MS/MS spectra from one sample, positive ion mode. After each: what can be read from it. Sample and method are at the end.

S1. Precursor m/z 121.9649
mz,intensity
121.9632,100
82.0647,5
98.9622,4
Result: Likely inorganic or metal-containing ion. This scan alone may not settle the call. Retention time: 875 s.

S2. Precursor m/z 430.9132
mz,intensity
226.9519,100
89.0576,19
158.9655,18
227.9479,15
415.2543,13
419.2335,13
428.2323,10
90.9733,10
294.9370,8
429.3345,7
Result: Likely inorganic or metal-containing ion. This scan alone may not settle the call. Retention time: 875 s.

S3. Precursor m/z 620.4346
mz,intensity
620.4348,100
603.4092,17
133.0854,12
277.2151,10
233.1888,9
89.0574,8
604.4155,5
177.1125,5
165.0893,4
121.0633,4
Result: [M+NH4]+ of C32H58O10; best candidate, uncertain: Igepal CA, CC(C)(C)CC(C)(C)c1ccc(OCCOCCOCCOCCOCCOCCOCCOCCOCCO)cc1. Class: Benzene and substituted derivatives. Retention time: 876 s.
Annotated peaks: 121.0633: C8H9O+; 133.0854: C6H13O3+; 165.0893: C10H13O2+; 177.1125: C8H17O4+; 233.1888: C16H25O+; 277.2151: C18H29O2+; 603.4092: C32H59O10+ (NH3 lost); 620.4348: C32H62NO10+ precursor
Possible structures for C32H58O10 [M+NH4]+ (probability): Igepal CA, CC(C)(C)CC(C)(C)c1ccc(OCCOCCOCCOCCOCCOCCOCCOCCOCCO)cc1: 0.59; CCCCCCCCc1ccc(OCCOCCOCCOCCOCCOCCOCCOCCOCCO)cc1: 0.13; not listed: 0.28

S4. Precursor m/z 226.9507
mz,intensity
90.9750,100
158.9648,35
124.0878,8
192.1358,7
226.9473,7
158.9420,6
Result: Likely salt cluster ion: C3HO4F3Na3+. Retention time: 876 s.

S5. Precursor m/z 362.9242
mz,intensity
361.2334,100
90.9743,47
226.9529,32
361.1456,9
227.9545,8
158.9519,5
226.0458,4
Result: Likely inorganic or metal-containing ion. This scan alone may not settle the call. Retention time: 877 s.

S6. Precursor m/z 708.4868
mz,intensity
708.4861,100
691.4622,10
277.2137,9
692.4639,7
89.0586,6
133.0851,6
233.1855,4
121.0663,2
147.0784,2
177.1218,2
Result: C36H70NO12+; most likely C36H66O12 as [M+NH4]+. No structure assigned. This scan alone may not settle the call. Retention time: 878 s.
Annotated peaks: 89.0586: C4H9O2+; 133.0851: C6H13O3+; 147.0784: C10H11O+; 277.2137: C18H29O2+; 691.4622: C36H67O12+ (NH3 lost); 708.4861: C36H70NO12+ precursor
Possible structures for C36H66O12 [M+NH4]+ (probability): Octoxynol-11, CC(C)(C)CC(C)(C)c1ccc(OCCOCCOCCOCCOCCOCCOCCOCCOCCOCCOCCO)cc1: 0.25; CCCCCCCCc1ccc(OCCOCCOCCOCCOCCOCCOCCOCCOCCOCCOCCO)cc1: 0.24; not listed: 0.51

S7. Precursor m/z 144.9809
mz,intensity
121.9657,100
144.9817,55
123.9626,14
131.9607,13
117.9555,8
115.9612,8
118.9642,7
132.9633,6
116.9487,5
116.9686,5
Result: Likely inorganic or metal-containing ion. Retention time: 880 s.

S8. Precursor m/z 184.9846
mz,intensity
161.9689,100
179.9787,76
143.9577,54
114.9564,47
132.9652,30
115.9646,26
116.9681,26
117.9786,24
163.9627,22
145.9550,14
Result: Likely inorganic or metal-containing ion. Retention time: 881 s.

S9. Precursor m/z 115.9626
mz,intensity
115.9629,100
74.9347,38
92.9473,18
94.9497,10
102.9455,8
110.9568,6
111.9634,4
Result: Likely inorganic or metal-containing ion. This scan alone may not settle the call. Retention time: 881 s.

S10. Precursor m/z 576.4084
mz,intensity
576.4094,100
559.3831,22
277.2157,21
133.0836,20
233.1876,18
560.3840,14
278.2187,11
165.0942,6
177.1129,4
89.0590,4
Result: Composition C30H58NO9+; not identified further. This scan alone may not settle the call. Retention time: 881 s.

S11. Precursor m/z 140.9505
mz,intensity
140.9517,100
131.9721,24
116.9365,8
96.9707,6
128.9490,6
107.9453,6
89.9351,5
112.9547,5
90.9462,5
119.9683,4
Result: Likely inorganic or metal-containing ion. This scan alone may not settle the call. Retention time: 886 s.

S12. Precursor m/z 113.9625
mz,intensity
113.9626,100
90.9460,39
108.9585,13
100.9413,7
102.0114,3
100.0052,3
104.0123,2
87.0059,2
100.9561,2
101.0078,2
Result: Likely inorganic or metal-containing ion. This scan alone may not settle the call. Retention time: 892 s.

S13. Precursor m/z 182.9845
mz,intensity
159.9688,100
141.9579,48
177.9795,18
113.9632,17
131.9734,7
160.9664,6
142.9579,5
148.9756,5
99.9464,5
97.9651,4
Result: Likely inorganic or metal-containing ion. Retention time: 893 s.

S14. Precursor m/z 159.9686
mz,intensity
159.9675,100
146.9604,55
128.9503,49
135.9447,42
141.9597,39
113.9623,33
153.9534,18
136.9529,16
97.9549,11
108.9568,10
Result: Likely inorganic or metal-containing ion. Retention time: 895 s.

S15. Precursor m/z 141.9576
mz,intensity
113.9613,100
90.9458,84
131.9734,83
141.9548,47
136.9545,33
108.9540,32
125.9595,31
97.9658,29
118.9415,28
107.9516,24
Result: Likely inorganic or metal-containing ion. Retention time: 896 s.

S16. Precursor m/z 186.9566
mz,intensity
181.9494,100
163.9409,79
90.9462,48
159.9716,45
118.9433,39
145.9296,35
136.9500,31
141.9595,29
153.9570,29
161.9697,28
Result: Likely inorganic or metal-containing ion. This scan alone may not settle the call. Retention time: 897 s.

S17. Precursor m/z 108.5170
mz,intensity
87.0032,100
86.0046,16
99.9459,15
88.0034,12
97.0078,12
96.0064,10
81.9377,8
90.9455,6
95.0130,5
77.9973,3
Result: Likely inorganic or metal-containing ion. This scan alone may not settle the call. Retention time: 898 s.

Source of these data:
Organism or sample type: Citrus sinensis
MS platform: maXis 4G
Extract: ethanol (100%)
Material: leaf
Title: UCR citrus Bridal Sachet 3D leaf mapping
Tags: citrus, orange, HLB, greening, leaf
